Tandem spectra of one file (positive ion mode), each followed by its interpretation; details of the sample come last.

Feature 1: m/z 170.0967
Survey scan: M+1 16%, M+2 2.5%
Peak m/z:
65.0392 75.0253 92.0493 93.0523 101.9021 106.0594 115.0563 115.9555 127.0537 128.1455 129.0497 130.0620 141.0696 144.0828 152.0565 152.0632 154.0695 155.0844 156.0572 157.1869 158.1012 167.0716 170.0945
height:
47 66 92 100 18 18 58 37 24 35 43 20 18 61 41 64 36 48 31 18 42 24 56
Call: Mass differences fit C6H6 to 92.0493. Small ions: 65.0392 C5H5+. RT = 633 s CE 15.

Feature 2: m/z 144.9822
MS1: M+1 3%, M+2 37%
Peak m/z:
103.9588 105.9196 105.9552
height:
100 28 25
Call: Tentative composition C5H2N2NaS+. This scan alone may not settle the call. Some main peaks are unassigned, so the spectrum may be mixed. RT = 651 s CE 15.

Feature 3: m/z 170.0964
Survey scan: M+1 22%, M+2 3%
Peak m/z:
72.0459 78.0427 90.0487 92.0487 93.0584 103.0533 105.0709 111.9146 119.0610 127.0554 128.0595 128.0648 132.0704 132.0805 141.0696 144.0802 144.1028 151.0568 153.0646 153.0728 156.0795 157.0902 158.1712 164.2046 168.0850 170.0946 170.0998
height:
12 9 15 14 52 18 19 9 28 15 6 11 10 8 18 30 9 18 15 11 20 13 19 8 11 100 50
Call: Tentative composition C12H12N+. RT = 657 s CE 15.

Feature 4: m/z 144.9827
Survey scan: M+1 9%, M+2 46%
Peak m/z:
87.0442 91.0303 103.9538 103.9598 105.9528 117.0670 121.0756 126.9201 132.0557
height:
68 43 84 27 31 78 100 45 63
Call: Tentative composition C5H2N2NaS+. This scan alone may not settle the call. Some main peaks are unassigned, so the spectrum may be mixed. RT = 658 s CE 15.

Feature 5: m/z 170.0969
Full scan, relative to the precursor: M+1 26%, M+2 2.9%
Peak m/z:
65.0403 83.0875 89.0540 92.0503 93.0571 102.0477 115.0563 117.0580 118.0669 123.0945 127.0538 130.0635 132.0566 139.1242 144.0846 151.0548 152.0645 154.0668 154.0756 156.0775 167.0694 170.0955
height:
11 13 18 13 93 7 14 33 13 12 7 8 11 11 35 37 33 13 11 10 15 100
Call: Composition C12H12N+; not identified further. Some main peaks are unassigned, so the spectrum may be mixed. RT = 665 s CE 15.

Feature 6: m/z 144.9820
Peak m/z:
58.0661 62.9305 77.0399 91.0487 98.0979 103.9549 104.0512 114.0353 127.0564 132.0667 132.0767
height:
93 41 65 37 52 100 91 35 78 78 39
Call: Tentative composition C5H2N2NaS+. This scan alone may not settle the call. Some main peaks are unassigned, so the spectrum may be mixed. RT = 667 s CE 15.

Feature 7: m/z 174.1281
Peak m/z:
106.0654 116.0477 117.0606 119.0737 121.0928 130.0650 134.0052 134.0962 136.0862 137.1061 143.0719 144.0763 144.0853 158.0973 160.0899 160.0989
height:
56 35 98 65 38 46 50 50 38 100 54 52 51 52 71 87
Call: Tentative composition C12H16N+. Some main peaks are unassigned, so the spectrum may be mixed. The spectrum may be mixed. RT = 670 s CE 15.

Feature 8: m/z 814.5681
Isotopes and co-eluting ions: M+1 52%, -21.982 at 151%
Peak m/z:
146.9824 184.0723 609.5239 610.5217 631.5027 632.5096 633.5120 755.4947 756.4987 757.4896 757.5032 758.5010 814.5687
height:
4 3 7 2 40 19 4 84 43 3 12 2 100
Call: Likely the lipid PC O-38:6 (C46H82NO7P, [M+Na]+). RT = 686 s CE 15.
Peaks: 814.5687 C46H82NNaO7P+ precursor; 756.4987 C42H72NNaO7P+; 755.4947 C43H73NaO7P+; 146.9824 C2H5NaO4P+

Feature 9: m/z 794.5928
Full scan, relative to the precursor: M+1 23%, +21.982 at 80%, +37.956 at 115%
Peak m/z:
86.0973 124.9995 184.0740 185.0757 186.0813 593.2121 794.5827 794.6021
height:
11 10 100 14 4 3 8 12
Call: Tentatively the lipid PC 34:0;O2 (C42H84NO10P, [M+H]+). This scan alone may not settle the call. RT = 690 s CE 15.
Peaks: 794.5827 C42H85NO10P+ precursor; 184.0740 C5H15NO4P+; 124.9995 C2H6O4P+; 86.0973 C5H12N+

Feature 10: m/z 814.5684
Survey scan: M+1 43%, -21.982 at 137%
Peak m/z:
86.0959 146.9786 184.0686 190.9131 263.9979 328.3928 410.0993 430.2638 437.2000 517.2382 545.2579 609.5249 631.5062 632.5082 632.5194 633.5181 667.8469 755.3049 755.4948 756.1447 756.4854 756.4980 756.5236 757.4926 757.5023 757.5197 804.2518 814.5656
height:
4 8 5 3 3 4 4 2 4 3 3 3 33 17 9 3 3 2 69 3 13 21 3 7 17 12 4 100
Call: Likely the lipid PC O-38:6 (C46H82NO7P, [M+Na]+). This scan alone may not settle the call. RT = 702 s CE 15.
Peaks: 814.5656 C46H82NNaO7P+ precursor; 757.5197 C43H75NaO7P+; 756.5236 C43H76NNaO6P+; 755.4948 C43H73NaO7P+; 86.0959 C5H12N+

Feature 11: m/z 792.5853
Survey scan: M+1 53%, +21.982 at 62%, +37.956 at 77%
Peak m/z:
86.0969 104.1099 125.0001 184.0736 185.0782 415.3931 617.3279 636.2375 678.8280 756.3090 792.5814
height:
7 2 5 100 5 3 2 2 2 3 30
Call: Likely the lipid PC O-38:6 (C46H82NO7P, [M+H]+). RT = 710 s CE 15.
Peaks: 792.5814 C46H83NO7P+ precursor; 184.0736 C5H15NO4P+; 125.0001 C2H6O4P+; 86.0969 C5H12N+

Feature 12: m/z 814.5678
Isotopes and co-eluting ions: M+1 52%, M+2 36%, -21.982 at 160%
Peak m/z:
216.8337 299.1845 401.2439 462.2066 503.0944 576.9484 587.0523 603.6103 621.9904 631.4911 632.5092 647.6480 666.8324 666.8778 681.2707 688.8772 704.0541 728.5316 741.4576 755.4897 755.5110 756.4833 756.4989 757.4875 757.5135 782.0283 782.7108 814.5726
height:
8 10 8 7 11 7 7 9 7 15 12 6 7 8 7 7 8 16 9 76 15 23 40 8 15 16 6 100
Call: Composition C46H82NNaO7P+; not identified further. Another ion of the same compound would help confirm this. RT = 711 s CE 15.

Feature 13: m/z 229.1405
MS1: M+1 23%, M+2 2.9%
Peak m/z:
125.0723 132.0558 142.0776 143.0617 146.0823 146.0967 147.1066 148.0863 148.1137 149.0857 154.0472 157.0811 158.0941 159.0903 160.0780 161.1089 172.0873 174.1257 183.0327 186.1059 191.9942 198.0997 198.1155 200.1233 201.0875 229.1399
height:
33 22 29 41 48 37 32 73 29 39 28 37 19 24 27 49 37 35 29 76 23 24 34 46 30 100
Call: Mass differences fit CH5N to 198.0997. Small ions: 146.0967 C10H12N+. RT = 715 s CE 15.

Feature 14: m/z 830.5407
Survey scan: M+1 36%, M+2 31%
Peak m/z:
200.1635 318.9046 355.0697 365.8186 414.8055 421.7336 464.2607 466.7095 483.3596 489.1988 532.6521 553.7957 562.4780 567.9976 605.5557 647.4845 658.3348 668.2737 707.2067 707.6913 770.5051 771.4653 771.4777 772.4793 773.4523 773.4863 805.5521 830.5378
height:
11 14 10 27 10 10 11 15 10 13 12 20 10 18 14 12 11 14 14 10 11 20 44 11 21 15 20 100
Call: Mass differences fit C3H9N to 771.4653. RT = 718 s CE 15.

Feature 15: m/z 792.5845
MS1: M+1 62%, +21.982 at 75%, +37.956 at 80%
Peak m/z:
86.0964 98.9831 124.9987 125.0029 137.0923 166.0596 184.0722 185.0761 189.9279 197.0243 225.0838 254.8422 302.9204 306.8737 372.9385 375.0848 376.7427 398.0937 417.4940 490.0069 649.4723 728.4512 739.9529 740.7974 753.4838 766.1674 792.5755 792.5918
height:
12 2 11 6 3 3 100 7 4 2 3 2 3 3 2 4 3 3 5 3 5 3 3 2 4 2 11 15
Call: Likely the lipid PC O-38:6 (C46H82NO7P, [M+H]+). RT = 718 s CE 15.
Peaks: 792.5918 C46H83NO7P+ precursor; 184.0722 C5H15NO4P+; 124.9987 C2H6O4P+; 86.0964 C5H12N+

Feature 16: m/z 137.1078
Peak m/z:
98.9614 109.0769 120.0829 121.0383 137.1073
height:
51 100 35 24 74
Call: Tentative composition C8H13N2+. The spectrum may be mixed. RT = 727 s CE 15.

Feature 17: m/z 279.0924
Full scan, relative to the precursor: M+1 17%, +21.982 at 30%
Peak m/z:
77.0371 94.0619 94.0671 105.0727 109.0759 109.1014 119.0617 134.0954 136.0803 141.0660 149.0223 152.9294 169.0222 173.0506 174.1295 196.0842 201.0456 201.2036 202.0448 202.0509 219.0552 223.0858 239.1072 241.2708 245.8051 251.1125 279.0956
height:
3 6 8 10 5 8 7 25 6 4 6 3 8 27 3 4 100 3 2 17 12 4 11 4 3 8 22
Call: Tentatively Triphenylphosphine oxide, O=P(c1ccccc1)(c1ccccc1)c1ccccc1 (C18H15OP, [M+H]+). Likely class: Benzene and substituted derivatives. RT = 735 s CE 15.
Peaks: 279.0956 C18H16OP+ precursor; 201.0456 C12H10OP+
Chance of each structure for C18H15OP [M+H]+: 61% Triphenylphosphine oxide, O=P(c1ccccc1)(c1ccccc1)c1ccccc1; 39% not listed

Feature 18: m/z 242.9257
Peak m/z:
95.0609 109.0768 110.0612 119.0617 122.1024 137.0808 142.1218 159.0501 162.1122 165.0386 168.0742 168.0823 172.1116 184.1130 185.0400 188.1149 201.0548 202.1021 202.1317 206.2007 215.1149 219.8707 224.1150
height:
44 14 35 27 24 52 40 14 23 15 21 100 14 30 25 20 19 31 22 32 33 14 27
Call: Not annotated. The spectrum may be mixed. RT = 743 s CE 15.

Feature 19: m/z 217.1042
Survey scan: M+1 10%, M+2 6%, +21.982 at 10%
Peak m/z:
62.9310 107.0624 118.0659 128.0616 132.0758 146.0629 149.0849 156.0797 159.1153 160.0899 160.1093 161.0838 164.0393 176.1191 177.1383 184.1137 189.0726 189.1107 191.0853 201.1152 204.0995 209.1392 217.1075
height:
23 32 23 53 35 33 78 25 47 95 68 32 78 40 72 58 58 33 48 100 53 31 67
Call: Mass differences fit CO to 189.1107, C2H4 to 189.0726. RT = 752 s CE 15.

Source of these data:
Mass spectrometer: Waters SYNAPT G2-S
